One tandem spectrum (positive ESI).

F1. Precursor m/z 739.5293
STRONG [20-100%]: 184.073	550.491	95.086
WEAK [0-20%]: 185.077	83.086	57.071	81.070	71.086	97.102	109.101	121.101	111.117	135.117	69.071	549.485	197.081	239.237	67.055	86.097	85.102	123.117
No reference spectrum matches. No formula scored well. By mass alone: 135.117 C10H15+, 111.117 C8H15+, 109.101 C8H13+, 97.102 C7H13+, 95.086 C7H11+, 83.086 C6H11+, 81.070 C6H9+, 71.086 C5H11+. It comes off at 21.4 min.

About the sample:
Species named by the depositors: Bathymodiolus antarcticus|1684310
Acquired on: Q Exactive
Preparation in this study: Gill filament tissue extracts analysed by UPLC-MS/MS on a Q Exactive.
Material: gill filament
Data set: MetaboLights MTBLS746 - GNPS Spatial metabolomics of in situ, host-microbe interactions (UPLC-MS/MS assay)
Keywords: GNPS Metabolomics MetaboLights
